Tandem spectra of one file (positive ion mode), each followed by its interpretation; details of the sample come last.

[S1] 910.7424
184.0723:6 575.5005:6[C37H67O4+] 595.4711:8[C39H63O4+] 597.4886:4 599.5020:4[C39H67O4+] 613.4802:6[C39H65O5+] 852.6796:7 869.7174:6[C55H97O7+ (C2H3N lost)] 875.7085:65[C57H95O6+ (H2O + NH3 lost)] 876.6836:4 878.6947:98[C56H94O7+•] 904.7167:100
What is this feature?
The ion is C57H100NO7+. Likely class: Glycerolipids. This scan alone may not settle the call. Confidence 0.94. RT 520 s.

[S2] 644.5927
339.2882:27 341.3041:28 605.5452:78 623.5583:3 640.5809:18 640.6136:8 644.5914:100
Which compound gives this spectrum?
Tentative composition C40H79NNaO3+. RT 511 s.

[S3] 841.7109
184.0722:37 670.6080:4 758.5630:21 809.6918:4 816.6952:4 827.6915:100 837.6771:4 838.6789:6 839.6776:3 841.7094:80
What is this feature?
Tentative composition C49H98N2O6P+. This scan alone may not settle the call. Some main peaks are unassigned, so the spectrum may be mixed. RT 512 s.

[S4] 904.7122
184.0727:16[C5H15NO4P+] 878.6971:100[C52H97NO7P+ (C2H2 lost)] 904.7123:58[precursor]
Annotation?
Tentative composition C54H99NO7P+. Confidence 0.51. RT 531 s.

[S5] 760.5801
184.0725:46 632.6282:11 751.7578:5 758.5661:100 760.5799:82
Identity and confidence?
The ion is C42H83NO8P+. RT 541 s.

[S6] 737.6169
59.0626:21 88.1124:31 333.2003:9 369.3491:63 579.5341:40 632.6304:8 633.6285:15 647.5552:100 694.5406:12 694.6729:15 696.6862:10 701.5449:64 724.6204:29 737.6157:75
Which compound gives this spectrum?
Tentative composition C47H81N2O4+. This ion alone may not settle the call. RT 533 s.

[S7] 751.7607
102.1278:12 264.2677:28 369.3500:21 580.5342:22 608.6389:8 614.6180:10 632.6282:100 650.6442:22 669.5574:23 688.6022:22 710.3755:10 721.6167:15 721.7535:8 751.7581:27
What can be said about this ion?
Low-mass fragments fit 102.1278 C6H16N+. No formula scored well. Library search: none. RT 541 s.

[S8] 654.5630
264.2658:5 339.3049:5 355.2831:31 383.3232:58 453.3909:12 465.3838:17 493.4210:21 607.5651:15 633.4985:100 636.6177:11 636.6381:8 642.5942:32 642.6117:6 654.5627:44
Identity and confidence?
Tentative composition C39H76NO6+. RT 506 s.

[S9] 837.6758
184.0735:2 654.6125:9 778.6044:21[C44H86NNaO6P+ (C3H9N lost)] 817.7020:14 834.9921:1 837.6751:100[precursor]
Which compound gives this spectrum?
Probably SM 42:1;O2, C47H95N2O6P, as [M+Na]+. Confidence 0.81. RT 514 s.

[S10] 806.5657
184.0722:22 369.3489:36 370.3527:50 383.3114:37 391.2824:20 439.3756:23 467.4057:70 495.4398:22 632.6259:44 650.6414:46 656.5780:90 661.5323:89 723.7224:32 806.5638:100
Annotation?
Tentative composition C46H81NO8P+. RT 525 s.

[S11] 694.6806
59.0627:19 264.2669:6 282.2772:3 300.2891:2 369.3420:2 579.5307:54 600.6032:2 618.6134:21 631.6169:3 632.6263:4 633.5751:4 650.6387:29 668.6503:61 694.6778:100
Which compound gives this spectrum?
Likely inorganic or metal-containing ion. Confidence 0.80. RT 522 s.

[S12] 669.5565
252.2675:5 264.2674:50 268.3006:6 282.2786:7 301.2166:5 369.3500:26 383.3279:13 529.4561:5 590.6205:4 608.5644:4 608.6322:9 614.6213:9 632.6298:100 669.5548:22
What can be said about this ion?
Tentative composition C47H73O2+. This scan alone may not settle the call. Some main peaks are unassigned, so the spectrum may be mixed. RT 540 s.

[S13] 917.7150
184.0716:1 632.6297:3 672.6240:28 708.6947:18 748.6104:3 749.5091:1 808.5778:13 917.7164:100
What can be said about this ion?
Tentative composition C57H98NaO7+. RT 535 s.

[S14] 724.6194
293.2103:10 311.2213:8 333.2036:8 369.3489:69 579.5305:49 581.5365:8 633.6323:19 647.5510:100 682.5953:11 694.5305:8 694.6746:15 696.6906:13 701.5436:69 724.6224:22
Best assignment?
Tentative composition C47H82NO4+. This scan alone may not settle the call. Some main peaks are unassigned, so the spectrum may be mixed. RT 533 s.

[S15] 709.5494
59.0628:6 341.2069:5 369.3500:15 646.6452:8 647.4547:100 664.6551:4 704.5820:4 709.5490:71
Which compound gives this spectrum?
Tentative composition C47H74NaO3+. This ion alone may not settle the call. RT 542 s.

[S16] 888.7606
573.4839:6[C37H65O4+] 575.4984:8[C37H67O4+] 597.4833:12 599.4974:3 774.6462:4 835.7094:3 853.7216:100[C55H97O6+ (H2O + NH3 lost)] 888.7590:42[precursor]
Which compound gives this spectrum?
Likely formula C55H98O7 ([M+NH4]+, ion C55H102NO7+). Likely class: Glycerolipids. Confidence 0.98. RT 544 s.

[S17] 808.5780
632.6319:13 672.6226:100[C42H83NNaO3+] 708.6936:65 748.6033:6 808.5776:24[precursor]
What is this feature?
Probably PC 36:2, C44H84NO8P, as [M+Na]+. This ion alone may not settle the call. Confidence 0.72. RT 535 s.

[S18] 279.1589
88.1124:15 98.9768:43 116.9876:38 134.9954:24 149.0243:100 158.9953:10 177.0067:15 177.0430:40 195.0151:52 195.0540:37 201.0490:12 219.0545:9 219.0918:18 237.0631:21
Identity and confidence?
The ion is C16H23O4+. Some main peaks are unassigned, so the spectrum may be mixed. RT 524 s.

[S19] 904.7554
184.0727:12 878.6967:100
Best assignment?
Tentative composition C55H102NO8+. This scan alone may not settle the call. Some main peaks are unassigned, so the spectrum may be mixed. RT 520 s.

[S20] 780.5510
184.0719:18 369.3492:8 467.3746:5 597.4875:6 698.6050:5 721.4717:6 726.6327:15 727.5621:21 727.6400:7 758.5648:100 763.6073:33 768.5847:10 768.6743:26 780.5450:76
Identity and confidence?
Tentative composition C42H80NNaO8P+. This ion alone may not settle the call. Some main peaks are unassigned, so the spectrum may be mixed. RT 530 s.

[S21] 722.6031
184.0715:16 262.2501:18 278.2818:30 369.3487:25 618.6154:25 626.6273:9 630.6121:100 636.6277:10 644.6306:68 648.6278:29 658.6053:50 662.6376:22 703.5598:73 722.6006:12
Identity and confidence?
Tentative composition C47H80NO4+. This scan alone may not settle the call. RT 519 s.

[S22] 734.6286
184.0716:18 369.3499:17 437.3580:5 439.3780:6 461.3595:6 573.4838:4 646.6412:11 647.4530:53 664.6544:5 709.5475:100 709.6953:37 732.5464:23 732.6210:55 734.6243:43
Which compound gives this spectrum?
Tentative composition C45H84NO6+. Some main peaks are unassigned, so the spectrum may be mixed. RT 543 s.

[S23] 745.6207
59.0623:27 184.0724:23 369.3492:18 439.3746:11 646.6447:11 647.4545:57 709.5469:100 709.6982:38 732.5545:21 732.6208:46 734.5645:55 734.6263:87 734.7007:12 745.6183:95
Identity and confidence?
Tentative composition C42H86N2O6P+. This scan alone may not settle the call. Some main peaks are unassigned, so the spectrum may be mixed. RT 543 s.

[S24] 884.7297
184.0719:17[C9H12O4+•] 587.4644:3 782.5618:13 792.6157:5 829.7055:52 849.6851:4 851.6888:35 852.6790:100[C54H92O7+•] 867.7001:8[C55H95O7+ (NH3 lost)] 884.7224:25[precursor]
What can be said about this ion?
Likely formula C55H94O7 ([M+NH4]+, ion C55H98NO7+). This scan alone may not settle the call. Confidence 0.91. RT 538 s.

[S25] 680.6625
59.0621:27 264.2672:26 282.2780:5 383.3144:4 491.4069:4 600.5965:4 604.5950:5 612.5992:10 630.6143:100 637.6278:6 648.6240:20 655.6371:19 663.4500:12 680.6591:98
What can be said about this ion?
Likely inorganic or metal-containing ion. This scan alone may not settle the call. Confidence 0.78. RT 509 s.

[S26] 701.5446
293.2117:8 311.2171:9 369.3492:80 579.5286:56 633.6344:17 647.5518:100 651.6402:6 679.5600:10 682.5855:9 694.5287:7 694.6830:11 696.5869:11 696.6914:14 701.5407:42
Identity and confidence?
Tentative composition C45H74NaO4+. This ion alone may not settle the call. RT 532 s.

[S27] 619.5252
149.0233:21 167.0342:5 191.0672:3 209.0779:4[C9H14NaO4+] 279.1581:4 313.2702:25 327.2876:4 341.3036:19[C21H41O3+] 391.2810:16[C22H40NaO4+] 436.3350:3 579.5300:100 614.5636:12 619.5236:31[precursor]
Annotation?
Tentative composition C37H72NaO5+. RT 508 s.

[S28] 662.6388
262.2516:29[C18H32N+] 264.2669:17[C18H34N+] 278.2837:23[C19H36N+] 280.2606:4 413.2617:9 600.6052:4 612.6000:13 618.6125:36[C41H80NO2+ (C2H4O lost)] 630.6152:100[C42H80NO2+ (CH4O lost)] 636.6287:9[C41H82NO3+ (C2H2 lost)] 644.6290:46[C43H82NO2+ (H2O lost)] 648.6251:22[C42H82NO3+ (CH2 lost)] 658.6051:60 662.6389:12[precursor]
Best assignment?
Tentative composition C43H84NO3+. Confidence 0.69. RT 519 s.

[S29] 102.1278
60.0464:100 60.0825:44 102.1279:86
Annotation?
Tentative composition C6H16N+. Some main peaks are unassigned, so the spectrum may be mixed. RT 510 s.

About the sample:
Species: Homo sapiens
Material: plasma
Title: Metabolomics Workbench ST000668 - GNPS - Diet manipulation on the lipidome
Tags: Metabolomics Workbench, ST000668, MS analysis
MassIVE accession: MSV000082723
